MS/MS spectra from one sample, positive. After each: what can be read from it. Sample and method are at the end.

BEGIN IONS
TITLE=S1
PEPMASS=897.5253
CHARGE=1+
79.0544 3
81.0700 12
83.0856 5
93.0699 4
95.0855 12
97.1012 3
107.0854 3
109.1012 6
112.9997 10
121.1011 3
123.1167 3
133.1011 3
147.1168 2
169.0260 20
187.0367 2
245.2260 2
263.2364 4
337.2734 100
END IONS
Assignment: C44H83O14P2+; most likely C22H41O7P as [2M+H]+. No structure assigned. This ion alone may not settle the call. Confidence 0.85. Observed at 5.3 min.
Peak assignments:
337.2734: C21H37O3+
169.0260: C4H10O5P+
112.9997: CH6O4P+
109.1012: C8H13+
95.0855: C7H11+
83.0856: C6H11+
81.0700: C6H9+

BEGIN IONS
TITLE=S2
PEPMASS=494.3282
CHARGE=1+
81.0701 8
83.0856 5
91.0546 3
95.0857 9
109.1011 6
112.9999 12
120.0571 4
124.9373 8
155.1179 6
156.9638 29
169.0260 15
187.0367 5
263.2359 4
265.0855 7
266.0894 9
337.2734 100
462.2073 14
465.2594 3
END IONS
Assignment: Low-mass fragments fit 155.1179 C8H15N2O+, 109.1011 C8H13+, 95.0857 C7H11+, 83.0856 C6H11+, 81.0701 C6H9+. No confident formula. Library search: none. Observed at 5.3 min.

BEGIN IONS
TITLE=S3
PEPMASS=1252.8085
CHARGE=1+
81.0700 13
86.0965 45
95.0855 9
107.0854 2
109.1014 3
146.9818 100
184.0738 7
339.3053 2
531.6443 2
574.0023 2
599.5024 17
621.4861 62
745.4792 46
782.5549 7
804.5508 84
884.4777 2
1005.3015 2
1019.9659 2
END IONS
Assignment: Low-mass fragments fit 95.0855 C7H11+, 86.0965 C5H12N+, 81.0700 C6H9+. No confident formula. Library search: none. Observed at 5.3 min.

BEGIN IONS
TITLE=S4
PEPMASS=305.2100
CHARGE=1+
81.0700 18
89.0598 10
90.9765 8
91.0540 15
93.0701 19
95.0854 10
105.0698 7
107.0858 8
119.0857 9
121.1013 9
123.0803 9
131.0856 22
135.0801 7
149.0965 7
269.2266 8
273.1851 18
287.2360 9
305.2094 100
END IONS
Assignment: Mass differences fit CH4O to 273.1851. Low-mass fragments fit 149.0965 C10H13O+, 131.0856 C10H11+, 121.1013 C9H13+, 119.0857 C9H11+, 107.0858 C8H11+, 105.0698 C8H9+, 95.0854 C7H11+, 93.0701 C7H9+, 91.0540 C7H7+, 89.0598 C4H9O2+, 81.0700 C6H9+. Ranked ion formulas (unconfirmed): C19H29O3+ 0.26. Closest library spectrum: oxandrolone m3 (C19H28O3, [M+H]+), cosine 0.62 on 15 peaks; too weak to name it. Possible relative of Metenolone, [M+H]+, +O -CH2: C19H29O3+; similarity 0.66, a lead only. Observed at 5.3 min.

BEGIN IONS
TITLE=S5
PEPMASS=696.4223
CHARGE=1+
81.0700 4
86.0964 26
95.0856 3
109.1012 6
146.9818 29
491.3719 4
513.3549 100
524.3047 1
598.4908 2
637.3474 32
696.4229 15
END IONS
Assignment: Best ion formula, uncertain: C35H64NNaO9P+. Observed at 5.4 min.
Peak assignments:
696.4229: precursor
637.3474: C32H55NaO9P+
146.9818: C2H5NaO4P+
109.1012: C8H13+
86.0964: C5H12N+

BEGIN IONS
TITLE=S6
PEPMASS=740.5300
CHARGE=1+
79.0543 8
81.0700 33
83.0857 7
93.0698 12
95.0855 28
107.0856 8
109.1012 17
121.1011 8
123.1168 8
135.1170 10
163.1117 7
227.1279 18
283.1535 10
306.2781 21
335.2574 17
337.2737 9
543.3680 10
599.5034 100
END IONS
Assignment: Ranked ion formulas (unconfirmed): C41H74NO10+ 0.71. Assuming C41H74NO10+: fragments: 599.5034 C39H67O4+, 337.2737 C21H37O3+, 335.2574 C21H35O3+, 306.2781 C20H36NO+, 283.1535 C15H23O5+, 227.1279 C12H19O4+, 163.1117 C11H15O+, 135.1170 C10H15+, 123.1168 C9H15+, 121.1011 C9H13+, 109.1012 C8H13+, 107.0856 C8H11+, 95.0855 C7H11+, 93.0698 C7H9+, 83.0857 C6H11+, 81.0700 C6H9+, 79.0543 C6H7+. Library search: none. Observed at 5.4 min.

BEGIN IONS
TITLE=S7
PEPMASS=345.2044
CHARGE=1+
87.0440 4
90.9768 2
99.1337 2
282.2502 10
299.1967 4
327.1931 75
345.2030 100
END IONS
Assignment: Mass differences fit H2O to 327.1931. No confident formula. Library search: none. Observed at 5.4 min.

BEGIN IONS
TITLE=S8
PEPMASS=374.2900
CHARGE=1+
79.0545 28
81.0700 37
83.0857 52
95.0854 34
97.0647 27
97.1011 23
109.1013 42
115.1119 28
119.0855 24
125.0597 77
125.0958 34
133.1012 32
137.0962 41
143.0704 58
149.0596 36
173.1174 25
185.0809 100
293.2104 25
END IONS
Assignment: Best ion formula, uncertain: C20H40NO5+. Confidence 0.86. Observed at 5.4 min.
Peak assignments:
293.2104: C18H29O3+
185.0809: C9H13O4+
173.1174: C9H17O3+
149.0596: C9H9O2+
143.0704: C7H11O3+
137.0962: C9H13O+
133.1012: C10H13+
125.0958: C8H13O+
125.0597: C7H9O2+
119.0855: C9H11+
115.1119: C7H15O+
109.1013: C8H13+
97.1011: C7H13+
97.0647: C6H9O+
95.0854: C7H11+
83.0857: C6H11+
81.0700: C6H9+
79.0545: C6H7+
Chance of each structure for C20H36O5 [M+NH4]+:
13,14-dihydro Prostaglandin E1, CCCCCC(O)CCC1C(O)CC(=O)C1CCCCCCC(=O)O 0.07
CCCCCC(O)CCC1C(O)CC(O)C1CCCCC=CC(=O)O 0.04
not listed 0.89

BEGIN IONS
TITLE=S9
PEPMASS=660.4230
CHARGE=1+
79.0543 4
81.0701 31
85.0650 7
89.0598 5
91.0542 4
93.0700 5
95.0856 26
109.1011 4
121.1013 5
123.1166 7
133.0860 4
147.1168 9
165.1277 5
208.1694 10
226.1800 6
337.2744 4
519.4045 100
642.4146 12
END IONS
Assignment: Best ion formula, uncertain: C34H63NO9P+. Observed at 5.5 min.
Peak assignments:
642.4146: C34H61NO8P+
519.4045: C32H55O5+
226.1800: C13H24NO2+
208.1694: C13H22NO+
165.1277: C11H17O+
147.1168: C11H15+
123.1166: C9H15+
121.1013: C9H13+
109.1011: C8H13+
95.0856: C7H11+
93.0700: C7H9+
85.0650: C5H9O+
81.0701: C6H9+
79.0543: C6H7+

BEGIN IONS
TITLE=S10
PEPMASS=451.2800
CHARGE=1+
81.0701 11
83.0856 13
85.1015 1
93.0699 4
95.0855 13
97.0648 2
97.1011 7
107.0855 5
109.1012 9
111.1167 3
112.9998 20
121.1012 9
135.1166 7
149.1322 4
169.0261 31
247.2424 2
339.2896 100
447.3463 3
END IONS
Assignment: Tentatively CCCCCCCCC=CCCCCCCCC(=O)OCC(O)COP(=O)(O)OC or a related isomer (C22H43O7P, [M+H]+). Confidence 0.63. Observed at 5.6 min.
Peak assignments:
339.2896: C21H39O3+
169.0261: C4H10O5P+
135.1166: C10H15+
121.1012: C9H13+
112.9998: CH6O4P+
109.1012: C8H13+
107.0855: C8H11+
97.1011: C7H13+
95.0855: C7H11+
93.0699: C7H9+
83.0856: C6H11+
81.0701: C6H9+
Chance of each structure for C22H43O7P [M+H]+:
CCCCCCCCC=CCCCCCCCC(=O)OCC(O)COP(=O)(O)OC 0.63
CCCCCCCCC=CCCCCCCCC(=O)OC(CO)COP(=O)(O)OC 0.08
not listed 0.29

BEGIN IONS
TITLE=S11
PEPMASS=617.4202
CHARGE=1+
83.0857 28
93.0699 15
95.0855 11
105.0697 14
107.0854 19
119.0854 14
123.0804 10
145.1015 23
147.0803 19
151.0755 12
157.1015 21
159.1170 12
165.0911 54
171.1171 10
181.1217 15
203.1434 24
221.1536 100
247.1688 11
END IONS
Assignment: C40H57O5+; most likely C40H56O5 as [M+H]+. No structure assigned. Class: Prenol lipids. Confidence 0.87. Observed at 5.6 min.
Peak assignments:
247.1688: C16H23O2+
221.1536: C14H21O2+
203.1434: C14H19O+
181.1217: C11H17O2+
171.1171: C13H15+
165.0911: C10H13O2+
159.1170: C12H15+
157.1015: C12H13+
151.0755: C9H11O2+
147.0803: C10H11O+
145.1015: C11H13+
123.0804: C8H11O+
119.0854: C9H11+
107.0854: C8H11+
105.0697: C8H9+
95.0855: C7H11+
93.0699: C7H9+
83.0857: C6H11+

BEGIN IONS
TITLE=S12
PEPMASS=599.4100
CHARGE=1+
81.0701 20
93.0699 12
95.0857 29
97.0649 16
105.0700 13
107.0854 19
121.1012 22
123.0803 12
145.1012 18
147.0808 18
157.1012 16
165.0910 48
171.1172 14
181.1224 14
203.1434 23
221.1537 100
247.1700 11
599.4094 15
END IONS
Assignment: Best ion formula, uncertain: C40H55O4+. Confidence 0.81. Observed at 5.6 min.
Peak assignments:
599.4094: precursor
247.1700: C16H23O2+
221.1537: C14H21O2+
203.1434: C14H19O+
181.1224: C11H17O2+
171.1172: C13H15+
165.0910: C10H13O2+
157.1012: C12H13+
147.0808: C10H11O+
145.1012: C11H13+
123.0803: C8H11O+
121.1012: C9H13+
107.0854: C8H11+
105.0700: C8H9+
97.0649: C6H9O+
95.0857: C7H11+
93.0699: C7H9+
81.0701: C6H9+

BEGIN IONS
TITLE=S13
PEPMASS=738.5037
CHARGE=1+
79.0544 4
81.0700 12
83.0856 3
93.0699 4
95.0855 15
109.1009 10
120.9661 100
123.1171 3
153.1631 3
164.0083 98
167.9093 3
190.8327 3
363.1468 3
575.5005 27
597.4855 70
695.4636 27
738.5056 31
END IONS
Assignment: Ion formula C39H74NNaO8P+; adduct and structure open. Confidence 0.97. Observed at 5.6 min.
Peak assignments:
738.5056: precursor
695.4636: C37H69NaO8P+
597.4855: C37H66NaO4+
575.5005: C35H68NaO4+
164.0083: C2H8NNaO4P+
109.1009: C8H13+
95.0855: C7H11+
81.0700: C6H9+

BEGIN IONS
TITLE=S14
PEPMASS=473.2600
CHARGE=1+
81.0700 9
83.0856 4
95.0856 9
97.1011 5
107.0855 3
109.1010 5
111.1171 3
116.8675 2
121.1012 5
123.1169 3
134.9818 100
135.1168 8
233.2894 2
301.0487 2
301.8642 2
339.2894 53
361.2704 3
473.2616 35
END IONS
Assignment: Low-mass fragments fit 135.1168 C10H15+, 121.1012 C9H13+, 109.1010 C8H13+, 97.1011 C7H13+, 95.0856 C7H11+, 81.0700 C6H9+. No confident formula. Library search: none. Observed at 5.7 min.

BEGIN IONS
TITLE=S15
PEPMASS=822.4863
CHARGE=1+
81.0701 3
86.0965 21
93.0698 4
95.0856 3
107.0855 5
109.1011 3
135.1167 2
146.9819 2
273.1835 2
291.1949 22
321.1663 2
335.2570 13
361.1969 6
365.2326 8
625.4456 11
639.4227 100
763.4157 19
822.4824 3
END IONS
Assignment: A weak lead: PC 34:5;O3, C42H74NO11P, [M+Na]+. Confidence 0.61. Observed at 5.7 min.
Peak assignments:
822.4824: precursor
763.4157: C39H65NaO11P+
365.2326: C21H33O5+
361.1969: C28H25+
291.1949: C18H27O3+
107.0855: C8H11+
86.0965: C5H12N+

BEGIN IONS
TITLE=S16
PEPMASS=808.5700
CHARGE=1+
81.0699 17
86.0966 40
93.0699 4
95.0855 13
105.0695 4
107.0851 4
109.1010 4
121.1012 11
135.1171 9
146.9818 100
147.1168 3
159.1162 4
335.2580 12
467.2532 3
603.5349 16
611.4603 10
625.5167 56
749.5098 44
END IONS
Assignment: Low-mass fragments fit 135.1171 C10H15+, 121.1012 C9H13+, 95.0855 C7H11+, 86.0966 C5H12N+, 81.0699 C6H9+. No confident formula. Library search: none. Observed at 5.8 min.

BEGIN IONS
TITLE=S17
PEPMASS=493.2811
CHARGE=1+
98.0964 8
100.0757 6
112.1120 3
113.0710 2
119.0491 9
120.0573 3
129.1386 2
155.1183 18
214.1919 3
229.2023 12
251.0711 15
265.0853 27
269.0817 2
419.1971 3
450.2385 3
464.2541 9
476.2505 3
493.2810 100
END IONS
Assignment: Tentatively O=C1C2c3cc(ccc3OC2c2ccc(O)cc2)C2CC(O)=NCCCN1CCCCNCCCN2 or a related isomer (C28H36N4O4, [M+H]+). Confidence 0.52. Observed at 6.1 min.
Peak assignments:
493.2810: precursor
464.2541: C27H34N3O4+
450.2385: C26H32N3O4+
419.1971: C25H27N2O4+
265.0853: C17H13O3+
251.0711: C16H11O3+
229.2023: C11H25N4O+
214.1919: C11H24N3O+
155.1183: C8H15N2O+
129.1386: C7H17N2+
120.0573: C8H8O+•
119.0491: C8H7O+
113.0710: C5H9N2O+
112.1120: C7H14N+
100.0757: C5H10NO+
98.0964: C6H12N+
Chance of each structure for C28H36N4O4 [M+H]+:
O=C1C2c3cc(ccc3OC2c2ccc(O)cc2)C2CC(O)=NCCCN1CCCCNCCCN2 0.35
O=C1CC2NCCCNCCCCN(CCCN1)C(=O)C=Cc1ccc(O)c(c1)Oc1ccc2cc1 0.12
O=C1CC2NCCCNCCCCN(CCCN1)C(=O)C1c3c(cccc32)OC1c1ccc(O)cc1 0.11
O=C1CC2NCCCCNCCCN(CCCN1)C(=O)C1c3cc2ccc3OC1c1ccc(O)cc1 0.06
not listed 0.36

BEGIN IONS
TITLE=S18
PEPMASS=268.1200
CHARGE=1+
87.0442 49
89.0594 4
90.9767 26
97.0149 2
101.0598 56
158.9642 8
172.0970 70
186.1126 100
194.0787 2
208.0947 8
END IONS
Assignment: Low-mass fragments fit 172.0970 C8H14NO3+, 101.0598 C5H9O2+, 87.0442 C4H7O2+. No confident formula. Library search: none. Observed at 6.3 min.

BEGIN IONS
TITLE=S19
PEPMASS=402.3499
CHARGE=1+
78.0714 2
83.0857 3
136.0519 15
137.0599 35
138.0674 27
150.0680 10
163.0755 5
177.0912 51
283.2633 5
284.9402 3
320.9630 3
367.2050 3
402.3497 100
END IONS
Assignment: Low-mass fragments fit 83.0857 C6H11+. Ranked ion formulas (unconfirmed): C23H49NO2P+ 0.18. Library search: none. Observed at 6.5 min.

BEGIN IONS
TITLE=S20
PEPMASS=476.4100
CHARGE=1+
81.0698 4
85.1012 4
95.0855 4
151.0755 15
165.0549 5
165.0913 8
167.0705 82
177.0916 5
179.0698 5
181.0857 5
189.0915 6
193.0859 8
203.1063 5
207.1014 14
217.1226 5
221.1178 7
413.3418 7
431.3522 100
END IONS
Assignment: Best ion formula, uncertain: C30H54NO3+. This spectrum alone may not be enough to confirm it. Confidence 0.53. Observed at 6.6 min.
Peak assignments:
431.3522: C28H47O3+
413.3418: C28H45O2+
221.1178: C13H17O3+
217.1226: C14H17O2+
207.1014: C12H15O3+
203.1063: C13H15O2+
193.0859: C11H13O3+
189.0915: C12H13O2+
181.0857: C10H13O3+
179.0698: C10H11O3+
177.0916: C11H13O2+
167.0705: C9H11O3+
165.0913: C10H13O2+
165.0549: C9H9O3+
151.0755: C9H11O2+
95.0855: C7H11+
85.1012: C6H13+
81.0698: C6H9+

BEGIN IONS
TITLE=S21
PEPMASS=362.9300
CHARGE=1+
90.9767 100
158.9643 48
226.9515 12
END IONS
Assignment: Probably not a sample metabolite as such: salt cluster ion, C2H9O10SNa6+. Confidence 0.97. Observed at 6.6 min.

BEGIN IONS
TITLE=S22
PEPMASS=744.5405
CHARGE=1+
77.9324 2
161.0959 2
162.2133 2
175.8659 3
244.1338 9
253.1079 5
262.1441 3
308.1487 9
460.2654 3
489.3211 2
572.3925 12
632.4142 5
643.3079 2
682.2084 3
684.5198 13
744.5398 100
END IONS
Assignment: Mass differences fit C2H4O2 to 684.5198. Ranked ion formulas (unconfirmed): C44H74NO8+ 0.83; C37H79NO11P+ 0.11. If right, neutral C44H73NO8, [M+H]+. Assuming C44H74NO8+: main product ions: 684.5198 C42H70NO6+, 632.4142 C36H58NO8+, 572.3925 C34H54NO6+, 489.3211 C29H45O6+, 308.1487 C16H22NO5+, 262.1441 C15H20NO3+, 253.1079 C13H17O5+, 244.1338 C15H18NO2+, 161.0959 C11H13O+. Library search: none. Observed at 6.6 min.

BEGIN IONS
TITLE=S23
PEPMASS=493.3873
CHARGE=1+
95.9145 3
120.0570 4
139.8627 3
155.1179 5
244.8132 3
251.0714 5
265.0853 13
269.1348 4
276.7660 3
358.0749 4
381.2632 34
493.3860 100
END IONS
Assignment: Best ion formula, uncertain: C28H54NaO5+. A better scan would help confirm this. Observed at 6.7 min.

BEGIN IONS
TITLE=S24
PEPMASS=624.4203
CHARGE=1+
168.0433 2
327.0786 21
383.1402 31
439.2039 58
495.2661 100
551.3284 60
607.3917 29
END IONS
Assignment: Best ion formula, uncertain: C38H59NO4P+. Confidence 0.64. Observed at 6.7 min.
Peak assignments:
607.3917: C38H56O4P+
551.3284: C34H48O4P+
495.2661: C30H40O4P+
439.2039: C26H32O4P+
383.1402: C22H24O4P+
327.0786: C18H16O4P+
Chance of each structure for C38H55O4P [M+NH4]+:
CC(C)(C)c1ccc(OP(=O)(Oc2ccc(C(C)(C)C)cc2C(C)(C)C)Oc2ccc(C(C)(C)C)cc2C(C)(C)C)cc1 (in silico) 0.15
not listed 0.85

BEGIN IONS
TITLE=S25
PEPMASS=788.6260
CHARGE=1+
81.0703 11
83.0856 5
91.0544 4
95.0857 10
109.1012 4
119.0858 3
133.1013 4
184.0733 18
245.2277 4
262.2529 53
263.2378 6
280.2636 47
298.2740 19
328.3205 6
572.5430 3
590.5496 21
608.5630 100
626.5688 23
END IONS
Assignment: A weak lead: HexCer 38:1;O4, C44H85NO10, [M+H]+. Confidence 0.54. Observed at 7.1 min.
Peak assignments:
608.5630: C38H74NO4+
590.5496: C38H72NO3+
328.3205: C20H42NO2+
298.2740: C18H36NO2+
280.2636: C18H34NO+
263.2378: C18H31O+
262.2529: C18H32N+
184.0733: C9H12O4+•
133.1013: C10H13+
95.0857: C7H11+
83.0856: C6H11+
81.0703: C6H9+

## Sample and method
Sample origin: Zea mays
Instrument: Q-Exactive
Preparation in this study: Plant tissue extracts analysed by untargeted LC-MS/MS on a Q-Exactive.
Sample: time: time point T4; treatment: uninoculated control; material: sprout
Dataset: Corn Time Laps II
